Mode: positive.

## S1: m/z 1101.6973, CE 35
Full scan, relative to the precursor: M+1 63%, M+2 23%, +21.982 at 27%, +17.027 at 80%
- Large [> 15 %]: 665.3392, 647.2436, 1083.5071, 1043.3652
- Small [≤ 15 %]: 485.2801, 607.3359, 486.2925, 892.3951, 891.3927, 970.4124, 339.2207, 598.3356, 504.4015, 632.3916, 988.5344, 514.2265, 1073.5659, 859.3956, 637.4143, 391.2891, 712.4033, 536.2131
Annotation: Tentatively Aureobasidin A, CCC(C)C1NC(=O)C2CCCN2C(=O)C(Cc2ccccc2)N(C)C(=O)C(Cc2ccccc2)NC(=O)C(C(C)C)N(C)C(=O)C(C(C)CC)OC(=O)C(C(C)(C)O)N(C)C(=O)C(CC(C)C)NC(=O)C(C(C)C)N(C)C1=O or a related isomer (C60H92N8O11, [M+H]+). RT = 16.7 min.
Possible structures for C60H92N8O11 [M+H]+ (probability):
- 0.56 Aureobasidin A, CCC(C)C1NC(=O)C2CCCN2C(=O)C(Cc2ccccc2)N(C)C(=O)C(Cc2ccccc2)NC(=O)C(C(C)C)N(C)C(=O)C(C(C)CC)OC(=O)C(C(C)(C)O)N(C)C(=O)C(CC(C)C)NC(=O)C(C(C)C)N(C)C1=O
- 0.44 not listed

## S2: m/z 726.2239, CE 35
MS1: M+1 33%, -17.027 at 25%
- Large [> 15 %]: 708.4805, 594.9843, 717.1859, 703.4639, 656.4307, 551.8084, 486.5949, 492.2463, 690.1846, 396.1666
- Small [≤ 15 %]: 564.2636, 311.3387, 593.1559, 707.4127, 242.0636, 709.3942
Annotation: Composition C32H40NO18+; not identified further. Another ion of the same compound would help confirm this. Much of the strong signal is not assigned to this ion. RT = 16.6 min

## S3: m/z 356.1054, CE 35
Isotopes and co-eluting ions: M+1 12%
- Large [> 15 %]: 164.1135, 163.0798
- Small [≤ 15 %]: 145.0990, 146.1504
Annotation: Composition C16H19O9+; not identified further. What was isolated is the M+1 isotope of that ion. RT = 16.6 min

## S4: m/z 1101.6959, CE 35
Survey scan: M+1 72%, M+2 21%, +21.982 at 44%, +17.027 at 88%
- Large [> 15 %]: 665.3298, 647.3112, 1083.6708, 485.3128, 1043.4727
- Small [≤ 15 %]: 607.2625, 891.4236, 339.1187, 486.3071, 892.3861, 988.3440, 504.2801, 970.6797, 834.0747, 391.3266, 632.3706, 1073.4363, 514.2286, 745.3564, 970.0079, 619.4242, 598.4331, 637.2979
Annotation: Tentatively Aureobasidin A, CCC(C)C1NC(=O)C2CCCN2C(=O)C(Cc2ccccc2)N(C)C(=O)C(Cc2ccccc2)NC(=O)C(C(C)C)N(C)C(=O)C(C(C)CC)OC(=O)C(C(C)(C)O)N(C)C(=O)C(CC(C)C)NC(=O)C(C(C)C)N(C)C1=O or a related isomer (C60H92N8O11, [M+H]+). This scan alone may not settle the call. RT = 16.7 min.
Possible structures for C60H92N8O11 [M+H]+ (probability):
- 0.52 Aureobasidin A, CCC(C)C1NC(=O)C2CCCN2C(=O)C(Cc2ccccc2)N(C)C(=O)C(Cc2ccccc2)NC(=O)C(C(C)C)N(C)C(=O)C(C(C)CC)OC(=O)C(C(C)(C)O)N(C)C(=O)C(CC(C)C)NC(=O)C(C(C)C)N(C)C1=O
- 0.04 CCC(C)C1OC(=O)C(C(C)(C)O)N(C)C(=O)C(CC(C)C)NC(=O)C(C(C)C)N(C)C(=O)C(CC(C)C)NC(=O)C2CCCN2C(=O)C(Cc2ccccc2)N(C)C(=O)C(Cc2ccccc2)NC(=O)C(C(C)C)N(C)C1=O
- 0.44 not listed

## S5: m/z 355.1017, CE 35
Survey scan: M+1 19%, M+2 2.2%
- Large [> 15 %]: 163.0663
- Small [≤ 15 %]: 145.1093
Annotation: Composition C16H19O9+; not identified further. This scan alone may not settle the call. Much of the strong signal is not assigned to this ion. RT = 16.7 min

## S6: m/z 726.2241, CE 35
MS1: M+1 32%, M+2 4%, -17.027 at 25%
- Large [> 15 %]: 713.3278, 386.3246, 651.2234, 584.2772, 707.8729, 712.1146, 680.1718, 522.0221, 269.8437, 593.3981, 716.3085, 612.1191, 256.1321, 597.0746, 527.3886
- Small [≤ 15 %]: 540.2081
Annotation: Composition C32H40NO18+; not identified further. Another ion of the same compound would help confirm this. Much of the strong signal is not assigned to this ion. RT = 16.6 min

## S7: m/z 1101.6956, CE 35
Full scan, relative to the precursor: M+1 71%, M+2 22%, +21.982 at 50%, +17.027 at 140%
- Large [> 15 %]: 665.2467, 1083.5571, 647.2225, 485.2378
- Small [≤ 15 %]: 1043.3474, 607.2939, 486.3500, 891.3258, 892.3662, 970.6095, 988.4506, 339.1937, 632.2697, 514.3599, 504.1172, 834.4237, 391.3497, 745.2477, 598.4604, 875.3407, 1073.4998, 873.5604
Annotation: Tentatively Aureobasidin A, CCC(C)C1NC(=O)C2CCCN2C(=O)C(Cc2ccccc2)N(C)C(=O)C(Cc2ccccc2)NC(=O)C(C(C)C)N(C)C(=O)C(C(C)CC)OC(=O)C(C(C)(C)O)N(C)C(=O)C(CC(C)C)NC(=O)C(C(C)C)N(C)C1=O or a related isomer (C60H92N8O11, [M+H]+). Likely class: Peptidomimetics. This scan alone may not settle the call. RT = 16.4 min.
Assigned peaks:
- 665.2467: C33H37N4O11+
Possible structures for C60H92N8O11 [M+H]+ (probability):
- 0.52 Aureobasidin A, CCC(C)C1NC(=O)C2CCCN2C(=O)C(Cc2ccccc2)N(C)C(=O)C(Cc2ccccc2)NC(=O)C(C(C)C)N(C)C(=O)C(C(C)CC)OC(=O)C(C(C)(C)O)N(C)C(=O)C(CC(C)C)NC(=O)C(C(C)C)N(C)C1=O
- 0.11 CCC(C)C1OC(=O)C(C(C)(C)O)N(C)C(=O)C(CC(C)C)NC(=O)C(C(C)C)N(C)C(=O)C(CC(C)C)NC(=O)C2CCCN2C(=O)C(Cc2ccccc2)N(C)C(=O)C(Cc2ccccc2)NC(=O)C(C(C)C)N(C)C1=O
- 0.04 CCC(C)C1N=C(O)C2CCCN2C(=O)C(C(O)c2ccccc2)N(C)C(=O)C(Cc2ccccc2)N=C(O)C(C(C)C)N(C)C(=O)C(C(C)CC)OC(=O)C(C(C)C)N(C)C(=O)C(CC(C)C)N=C(O)C(C(C)C)N(C)C1=O
- 0.03 CCC(C)C1NC(=O)C2CCCN2C(=O)C(Cc2ccccc2)N(C)C(=O)C(Cc2ccccc2)NC(=O)C(C(C)C)N(C)C(=O)C(C(C)CC)OC(=O)C(C(O)CC)N(C)C(=O)C(CC(C)C)NC(=O)C(C(C)C)N(C)C1=O
- 0.30 not listed

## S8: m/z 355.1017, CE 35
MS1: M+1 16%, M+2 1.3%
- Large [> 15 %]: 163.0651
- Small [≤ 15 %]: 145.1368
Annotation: Composition C16H19O9+; not identified further. This scan alone may not settle the call. Much of the strong signal is not assigned to this ion. RT = 16.7 min

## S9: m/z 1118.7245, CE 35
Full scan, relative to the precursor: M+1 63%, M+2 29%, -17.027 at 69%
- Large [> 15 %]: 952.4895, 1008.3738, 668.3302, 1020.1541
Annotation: Tentative composition C60H96N9O11+. Another ion of the same compound would help confirm this. Much of the strong signal is not assigned to this ion. RT = 16.4 min

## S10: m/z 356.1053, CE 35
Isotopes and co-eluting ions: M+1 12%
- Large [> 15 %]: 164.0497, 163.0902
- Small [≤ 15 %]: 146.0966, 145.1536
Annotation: Composition C16H19O9+; not identified further. What was isolated is the M+1 isotope of that ion. RT = 16.7 min

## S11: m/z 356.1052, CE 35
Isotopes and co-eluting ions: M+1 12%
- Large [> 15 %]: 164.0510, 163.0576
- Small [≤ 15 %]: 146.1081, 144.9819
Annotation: Tentative composition C16H19O9+. What was isolated is the M+1 isotope of that ion. RT = 16.6 min

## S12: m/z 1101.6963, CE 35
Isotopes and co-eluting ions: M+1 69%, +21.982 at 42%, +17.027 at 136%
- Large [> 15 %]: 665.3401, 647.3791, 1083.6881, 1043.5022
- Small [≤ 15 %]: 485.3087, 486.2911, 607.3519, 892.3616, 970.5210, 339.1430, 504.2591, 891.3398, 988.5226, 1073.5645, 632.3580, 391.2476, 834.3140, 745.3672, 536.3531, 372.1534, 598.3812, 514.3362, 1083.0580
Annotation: Tentatively Aureobasidin A, CCC(C)C1NC(=O)C2CCCN2C(=O)C(Cc2ccccc2)N(C)C(=O)C(Cc2ccccc2)NC(=O)C(C(C)C)N(C)C(=O)C(C(C)CC)OC(=O)C(C(C)(C)O)N(C)C(=O)C(CC(C)C)NC(=O)C(C(C)C)N(C)C1=O or a related isomer (C60H92N8O11, [M+H]+). This scan alone may not settle the call. RT = 16.4 min.
Assigned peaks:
- 1083.6881: C60H91N8O10+ loss of H2O
Possible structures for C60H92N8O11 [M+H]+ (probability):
- 0.52 Aureobasidin A, CCC(C)C1NC(=O)C2CCCN2C(=O)C(Cc2ccccc2)N(C)C(=O)C(Cc2ccccc2)NC(=O)C(C(C)C)N(C)C(=O)C(C(C)CC)OC(=O)C(C(C)(C)O)N(C)C(=O)C(CC(C)C)NC(=O)C(C(C)C)N(C)C1=O
- 0.11 CCC(C)C1OC(=O)C(C(C)(C)O)N(C)C(=O)C(CC(C)C)NC(=O)C(C(C)C)N(C)C(=O)C(CC(C)C)NC(=O)C2CCCN2C(=O)C(Cc2ccccc2)N(C)C(=O)C(Cc2ccccc2)NC(=O)C(C(C)C)N(C)C1=O
- 0.04 CCC(C)C1N=C(O)C2CCCN2C(=O)C(C(O)c2ccccc2)N(C)C(=O)C(Cc2ccccc2)N=C(O)C(C(C)C)N(C)C(=O)C(C(C)CC)OC(=O)C(C(C)C)N(C)C(=O)C(CC(C)C)N=C(O)C(C(C)C)N(C)C1=O
- 0.03 CCC(C)C1NC(=O)C2CCCN2C(=O)C(Cc2ccccc2)N(C)C(=O)C(Cc2ccccc2)NC(=O)C(C(C)C)N(C)C(=O)C(C(C)CC)OC(=O)C(C(O)CC)N(C)C(=O)C(CC(C)C)NC(=O)C(C(C)C)N(C)C1=O
- 0.30 not listed

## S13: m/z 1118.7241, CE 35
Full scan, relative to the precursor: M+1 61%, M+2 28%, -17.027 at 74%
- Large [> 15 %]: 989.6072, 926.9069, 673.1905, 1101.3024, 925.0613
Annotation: Tentative composition C60H96N9O11+. Another ion of the same compound would help confirm this. Much of the strong signal is not assigned to this ion. RT = 16.4 min

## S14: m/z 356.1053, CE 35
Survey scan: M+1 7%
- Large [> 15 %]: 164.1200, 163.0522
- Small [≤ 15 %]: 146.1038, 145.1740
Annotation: Likely Chlorogenic Acid, O=C(C=Cc1ccc(O)c(O)c1)OC1CC(O)(C(=O)O)CC(O)C1O or a close isomer (C16H18O9, [M+H]+). What was isolated is the M+1 isotope of that ion. RT = 16.7 min

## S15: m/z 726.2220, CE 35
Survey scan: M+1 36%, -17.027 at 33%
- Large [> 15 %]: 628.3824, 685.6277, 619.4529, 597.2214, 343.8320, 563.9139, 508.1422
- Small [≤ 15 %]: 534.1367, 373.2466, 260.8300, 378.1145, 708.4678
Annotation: Composition C32H40NO18+; not identified further. Another ion of the same compound would help confirm this. Much of the strong signal is not assigned to this ion. RT = 16.6 min

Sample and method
Organism listed for the study: Brassica oleracea var. capitata
Mass spectrometer: LTQ-FT (Thermo Fisher Scientific)
Sample metadata: organism: Brassica oleracea var. capitata; tissue: leaf; cultivar: Satsuki Jouou
Dataset: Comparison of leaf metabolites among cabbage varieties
